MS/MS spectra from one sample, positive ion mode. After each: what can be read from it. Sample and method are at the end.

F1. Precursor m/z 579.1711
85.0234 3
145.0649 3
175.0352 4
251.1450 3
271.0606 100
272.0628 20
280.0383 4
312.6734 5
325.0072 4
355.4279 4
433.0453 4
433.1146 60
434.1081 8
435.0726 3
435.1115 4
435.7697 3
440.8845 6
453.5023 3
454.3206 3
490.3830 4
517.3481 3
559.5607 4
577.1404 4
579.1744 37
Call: [M+H]+ of C27H30O14; a weak lead is Isorhoifolin, CC1OC(OCC2OC(Oc3cc(O)c4c(=O)cc(-c5ccc(O)cc5)oc4c3)C(O)C(O)C2O)C(O)C(O)C1O or something close to it. Retention time: 161 s.
Ranked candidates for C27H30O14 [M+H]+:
  Isorhoifolin, CC1OC(OCC2OC(Oc3cc(O)c4c(=O)cc(-c5ccc(O)cc5)oc4c3)C(O)C(O)C2O)C(O)C(O)C1O, p=0.65
  none of these, p=0.35
Peak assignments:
  579.1744 = C27H31O14+ (precursor)
  433.1146 = C21H21O10+
  271.0606 = C15H11O5+

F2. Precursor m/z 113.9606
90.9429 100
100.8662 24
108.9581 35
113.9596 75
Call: Likely inorganic or metal-containing ion. A better scan would help confirm this. Retention time: 186 s.

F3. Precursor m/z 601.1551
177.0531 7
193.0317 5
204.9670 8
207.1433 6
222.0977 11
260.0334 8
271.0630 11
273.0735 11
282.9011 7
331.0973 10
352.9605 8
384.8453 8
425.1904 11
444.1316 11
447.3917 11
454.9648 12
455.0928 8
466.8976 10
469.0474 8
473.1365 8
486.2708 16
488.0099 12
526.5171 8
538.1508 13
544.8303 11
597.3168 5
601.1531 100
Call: Tentative composition C27H30NaO14+. A better scan would help confirm this. Retention time: 160 s.

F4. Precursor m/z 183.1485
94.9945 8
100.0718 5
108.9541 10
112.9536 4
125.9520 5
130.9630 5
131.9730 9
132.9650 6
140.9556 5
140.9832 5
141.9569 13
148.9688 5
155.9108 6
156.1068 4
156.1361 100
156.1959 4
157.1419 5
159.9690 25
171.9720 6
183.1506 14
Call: Ion formula C10H19N2O+; adduct and structure open. A better scan would help confirm this. Some main peaks are unassigned, so the spectrum may be mixed. Retention time: 174 s.

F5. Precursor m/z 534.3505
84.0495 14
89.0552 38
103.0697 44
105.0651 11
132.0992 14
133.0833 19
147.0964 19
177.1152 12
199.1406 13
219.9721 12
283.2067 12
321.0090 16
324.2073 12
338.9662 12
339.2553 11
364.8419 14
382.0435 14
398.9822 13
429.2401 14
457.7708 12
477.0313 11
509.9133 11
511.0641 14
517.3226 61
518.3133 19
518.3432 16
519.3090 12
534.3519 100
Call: Tentative composition C23H52NO12+. A better scan would help confirm this. Some main peaks are unassigned, so the spectrum may be mixed. Retention time: 160 s.

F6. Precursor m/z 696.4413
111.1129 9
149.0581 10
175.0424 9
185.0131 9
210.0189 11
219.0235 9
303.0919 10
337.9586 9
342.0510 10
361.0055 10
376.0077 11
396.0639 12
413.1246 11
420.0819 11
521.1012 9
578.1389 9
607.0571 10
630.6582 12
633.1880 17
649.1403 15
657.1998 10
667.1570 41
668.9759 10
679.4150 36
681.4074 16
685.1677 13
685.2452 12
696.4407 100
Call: Ion formula C30H66NO16+; adduct and structure open. A better scan would help confirm this. Retention time: 165 s.

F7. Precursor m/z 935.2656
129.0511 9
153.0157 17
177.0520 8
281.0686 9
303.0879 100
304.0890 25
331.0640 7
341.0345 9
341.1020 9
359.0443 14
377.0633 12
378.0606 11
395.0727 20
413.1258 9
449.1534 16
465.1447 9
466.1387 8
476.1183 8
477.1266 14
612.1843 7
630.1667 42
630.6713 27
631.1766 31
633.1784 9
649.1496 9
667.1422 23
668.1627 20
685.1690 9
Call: Tentative composition C39H51O26+. Retention time: 166 s.
Peak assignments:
  685.1690 = C22H37O24+
  649.1496 = C22H33O22+
  413.1258 = C15H25O13+
  377.0633 = C21H13O7+
  341.1020 = C19H17O6+
  331.0640 = C13H15O10+
  303.0879 = C16H15O6+

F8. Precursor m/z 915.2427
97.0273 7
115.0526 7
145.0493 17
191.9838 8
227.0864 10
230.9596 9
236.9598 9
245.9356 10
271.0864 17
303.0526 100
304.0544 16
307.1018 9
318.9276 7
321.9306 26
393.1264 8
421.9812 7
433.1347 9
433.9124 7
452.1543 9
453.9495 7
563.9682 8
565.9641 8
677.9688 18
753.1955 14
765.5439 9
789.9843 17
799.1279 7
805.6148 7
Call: Likely formula C39H50O27 ([M+H-2H2O]+, ion C39H47O25+). A better scan would help confirm this. Retention time: 155 s.
Peak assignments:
  799.1279 = C36H31O21+
  433.1347 = C18H25O12+
  393.1264 = C30H17O+
  318.9276 = CH3O19+
  307.1018 = C12H19O9+
  303.0526 = C8H15O12+
  230.9596 = C3H3O12+
  227.0864 = C18H11+
  145.0493 = C6H9O4+
  115.0526 = C9H7+
  97.0273 = C5H5O2+

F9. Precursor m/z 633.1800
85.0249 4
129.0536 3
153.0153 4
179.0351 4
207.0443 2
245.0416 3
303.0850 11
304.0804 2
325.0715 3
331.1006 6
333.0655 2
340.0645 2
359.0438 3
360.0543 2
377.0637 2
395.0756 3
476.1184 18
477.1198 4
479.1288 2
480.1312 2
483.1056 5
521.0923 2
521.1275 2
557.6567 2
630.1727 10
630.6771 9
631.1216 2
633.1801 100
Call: Tentative composition C28H34NaO15+. Retention time: 167 s.
Ranked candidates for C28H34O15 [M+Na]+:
  Hesperidin, COc1ccc(C2CC(=O)c3c(O)cc(OC4OC(COC5OC(C)C(O)C(O)C5O)C(O)C(O)C4O)cc3O2)cc1O, p=0.07
  COc1ccc(C2CC(=O)c3c(O)ccc(OC4OC(COC5OC(C)C(O)C(O)C5O)C(O)C(O)C4O)c3O2)cc1O, p=0.03
  none of these, p=0.90
Peak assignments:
  633.1801 = C28H34NaO15+ (precursor)
  377.0637 = C19H14NaO7+
  153.0153 = C5H6NaO4+
  129.0536 = C6H9O3+
  85.0249 = C2H6NaO2+

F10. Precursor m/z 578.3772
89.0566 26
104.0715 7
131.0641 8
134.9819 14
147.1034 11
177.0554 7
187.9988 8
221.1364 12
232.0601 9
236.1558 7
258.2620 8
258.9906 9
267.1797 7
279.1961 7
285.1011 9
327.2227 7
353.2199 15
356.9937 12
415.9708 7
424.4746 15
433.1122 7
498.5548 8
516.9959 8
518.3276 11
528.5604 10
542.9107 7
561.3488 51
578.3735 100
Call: Ion formula C25H56NO13+; adduct and structure open. A better scan would help confirm this. Retention time: 168 s.

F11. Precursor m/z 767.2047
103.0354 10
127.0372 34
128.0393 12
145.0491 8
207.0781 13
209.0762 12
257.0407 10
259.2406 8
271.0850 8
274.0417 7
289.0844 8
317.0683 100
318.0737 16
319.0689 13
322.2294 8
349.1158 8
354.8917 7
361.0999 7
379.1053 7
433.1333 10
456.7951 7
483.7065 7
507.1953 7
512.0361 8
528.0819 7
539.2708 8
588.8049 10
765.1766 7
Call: Tentative composition C34H39O20+. Retention time: 198 s.
Peak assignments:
  507.1953 = C29H31O8+
  433.1333 = C18H25O12+
  379.1053 = C11H23O14+
  317.0683 = C9H17O12+
  289.0844 = C19H13O3+
  259.2406 = C19H31+
  207.0781 = C15H11O+
  145.0491 = C6H9O4+
  127.0372 = C6H7O3+

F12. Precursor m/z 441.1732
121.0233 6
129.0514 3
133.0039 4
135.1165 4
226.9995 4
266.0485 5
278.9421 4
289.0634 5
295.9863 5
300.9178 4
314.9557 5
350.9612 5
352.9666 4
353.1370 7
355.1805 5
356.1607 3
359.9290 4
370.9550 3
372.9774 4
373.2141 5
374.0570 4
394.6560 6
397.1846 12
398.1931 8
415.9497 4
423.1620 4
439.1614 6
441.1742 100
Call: Tentative composition C19H30NaO10+. A better scan would help confirm this. Retention time: 154 s.

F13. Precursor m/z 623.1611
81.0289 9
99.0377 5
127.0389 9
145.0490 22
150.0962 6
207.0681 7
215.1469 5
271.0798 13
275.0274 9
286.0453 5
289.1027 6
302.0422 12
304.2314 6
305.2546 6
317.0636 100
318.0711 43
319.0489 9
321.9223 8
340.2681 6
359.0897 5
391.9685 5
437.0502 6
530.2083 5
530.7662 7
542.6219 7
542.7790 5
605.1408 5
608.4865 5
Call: Likely formula C28H30O16 ([M+H]+, ion C28H31O16+). Likely class: Flavonoids. Retention time: 178 s.
Peak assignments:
  319.0489 = C8H15O13+
  317.0636 = C16H13O7+
  289.1027 = C23H13+
  271.0798 = C12H15O7+
  145.0490 = C6H9O4+
  127.0389 = C6H7O3+

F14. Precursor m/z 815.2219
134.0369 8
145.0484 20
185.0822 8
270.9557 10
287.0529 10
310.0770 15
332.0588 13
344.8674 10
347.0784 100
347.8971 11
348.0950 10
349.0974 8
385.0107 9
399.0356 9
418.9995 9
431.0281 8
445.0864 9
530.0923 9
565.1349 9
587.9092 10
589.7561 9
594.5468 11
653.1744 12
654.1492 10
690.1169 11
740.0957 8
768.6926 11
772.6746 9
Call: Tentative composition C35H43O22+. Retention time: 149 s.
Peak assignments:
  565.1349 = C22H29O17+
  347.0784 = C10H19O13+
  287.0529 = C15H11O6+
  270.9557 = C5H3O13+
  145.0484 = C6H9O4+

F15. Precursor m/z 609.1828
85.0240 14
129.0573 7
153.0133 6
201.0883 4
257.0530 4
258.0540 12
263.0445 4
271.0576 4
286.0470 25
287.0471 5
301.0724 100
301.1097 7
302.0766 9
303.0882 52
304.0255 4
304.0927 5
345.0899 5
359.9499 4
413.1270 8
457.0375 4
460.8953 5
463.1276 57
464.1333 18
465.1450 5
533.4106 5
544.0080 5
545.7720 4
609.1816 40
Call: [M+H]+ of C28H32O15; a weak lead is Diosmin, COc1ccc(-c2cc(=O)c3c(O)cc(OC4OC(COC5OC(C)C(O)C(O)C5O)C(O)C(O)C4O)cc3o2)cc1O or something close to it. Likely class: Flavonoids. Retention time: 170 s.
Ranked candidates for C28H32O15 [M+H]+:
  Diosmin, COc1ccc(-c2cc(=O)c3c(O)cc(OC4OC(COC5OC(C)C(O)C(O)C5O)C(O)C(O)C4O)cc3o2)cc1O, p=0.66
  Diosmetin-7-O-neohesperidoside, COc1ccc(-c2cc(=O)c3c(O)cc(OC4OC(CO)C(O)C(O)C4OC4OC(C)C(O)C(O)C4O)cc3o2)cc1O, p=0.04
  none of these, p=0.30
Peak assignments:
  609.1816 = C28H33O15+ (precursor)
  413.1270 = C15H25O13+
  303.0882 = C9H19O11+
  301.1097 = C10H21O10+

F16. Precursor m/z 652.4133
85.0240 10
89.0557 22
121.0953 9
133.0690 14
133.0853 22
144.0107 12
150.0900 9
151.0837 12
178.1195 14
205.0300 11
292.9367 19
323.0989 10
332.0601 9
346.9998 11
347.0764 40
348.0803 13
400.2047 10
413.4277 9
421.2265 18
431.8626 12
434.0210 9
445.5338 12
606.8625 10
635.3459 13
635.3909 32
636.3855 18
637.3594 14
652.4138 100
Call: Tentative composition C28H62NO15+. A better scan would help confirm this. Retention time: 158 s.

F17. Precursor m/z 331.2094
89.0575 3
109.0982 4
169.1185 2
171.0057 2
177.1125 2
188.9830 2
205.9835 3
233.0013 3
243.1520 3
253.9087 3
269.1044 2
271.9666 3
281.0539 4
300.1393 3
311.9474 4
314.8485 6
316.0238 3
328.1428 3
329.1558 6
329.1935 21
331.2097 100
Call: Tentative composition C15H32NaO6+. This ion alone may not settle the call. Retention time: 182 s.

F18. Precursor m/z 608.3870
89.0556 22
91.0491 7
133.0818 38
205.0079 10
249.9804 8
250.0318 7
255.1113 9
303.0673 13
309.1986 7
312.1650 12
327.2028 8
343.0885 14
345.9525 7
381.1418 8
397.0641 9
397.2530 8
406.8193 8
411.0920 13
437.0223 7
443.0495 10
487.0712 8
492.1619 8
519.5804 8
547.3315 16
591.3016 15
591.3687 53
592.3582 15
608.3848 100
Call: Tentative composition C26H58NO14+. Retention time: 152 s.

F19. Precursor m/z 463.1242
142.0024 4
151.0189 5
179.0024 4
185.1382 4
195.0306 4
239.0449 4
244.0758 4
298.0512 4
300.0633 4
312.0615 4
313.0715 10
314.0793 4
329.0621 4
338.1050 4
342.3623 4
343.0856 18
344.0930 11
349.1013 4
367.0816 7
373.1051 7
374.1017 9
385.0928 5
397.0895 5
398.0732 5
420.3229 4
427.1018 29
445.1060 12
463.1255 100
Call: Ion formula C22H23O11+; adduct and structure open. Retention time: 148 s.

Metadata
Source: Citrus sinensis
Mass spectrometer: maXis 4G
Sample: material: leaf; extract: ethanol (100%)
Dataset: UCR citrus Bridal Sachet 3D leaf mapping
Keywords: citrus, orange, HLB, greening, leaf
